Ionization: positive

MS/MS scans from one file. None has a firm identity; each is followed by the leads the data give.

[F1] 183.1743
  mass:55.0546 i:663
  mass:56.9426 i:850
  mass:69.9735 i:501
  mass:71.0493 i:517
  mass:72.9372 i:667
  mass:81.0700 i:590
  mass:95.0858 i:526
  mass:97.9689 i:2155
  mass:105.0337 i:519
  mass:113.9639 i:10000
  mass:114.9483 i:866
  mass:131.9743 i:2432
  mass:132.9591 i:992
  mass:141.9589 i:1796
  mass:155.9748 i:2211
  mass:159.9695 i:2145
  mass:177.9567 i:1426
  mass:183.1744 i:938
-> Ion C12H23O+, likely [M+H]+ of C12H22O; structure open. Much of the strong signal is not assigned to this ion.

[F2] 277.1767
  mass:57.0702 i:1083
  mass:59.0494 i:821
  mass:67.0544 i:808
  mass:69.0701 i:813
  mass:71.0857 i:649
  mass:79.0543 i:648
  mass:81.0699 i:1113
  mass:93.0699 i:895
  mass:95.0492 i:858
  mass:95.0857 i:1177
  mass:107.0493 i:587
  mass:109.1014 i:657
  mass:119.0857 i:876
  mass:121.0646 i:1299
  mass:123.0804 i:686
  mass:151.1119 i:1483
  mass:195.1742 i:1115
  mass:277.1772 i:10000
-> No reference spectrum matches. No confident formula. Fragments with one fitting formula: 151.1119 C10H15O+, 123.0804 C8H11O+, 109.1014 C8H13+, 95.0857 C7H11+, 95.0492 C6H7O+, 93.0699 C7H9+, 81.0699 C6H9+, 79.0543 C6H7+, 71.0857 C5H11+, 69.0701 C5H9+, 67.0544 C5H7+, 59.0494 C3H7O+, 57.0702 C4H9+.

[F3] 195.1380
  mass:55.0545 i:1146 assignment:C4H7+
  mass:67.0543 i:1203 assignment:C5H7+
  mass:69.0699 i:1237 assignment:C5H9+
  mass:81.0334 i:1859 assignment:C5H5O+
  mass:81.0699 i:1981 assignment:C6H9+
  mass:83.0853 i:1234 assignment:C6H11+
  mass:93.0697 i:1356 assignment:C7H9+
  mass:95.0856 i:2690 assignment:C7H11+
  mass:107.0853 i:1655 assignment:C8H11+ loss of C4H8O2
  mass:109.1011 i:1088 assignment:C8H13+ loss of C4H6O2
  mass:111.0804 i:1019 assignment:C7H11O+ loss of C5H8O
  mass:119.0853 i:1307 assignment:C9H11+ loss of C3H8O2
  mass:121.1013 i:1191 assignment:C9H13+ loss of C3H6O2
  mass:135.1168 i:1379 assignment:C10H15+ loss of C2H4O2
  mass:138.0661 i:10000
  mass:177.0913 i:1069
  mass:177.1635 i:3142
  mass:195.1369 i:2766 assignment:precursor
-> Composition C12H19O2+; not identified further. Confidence 1.00.
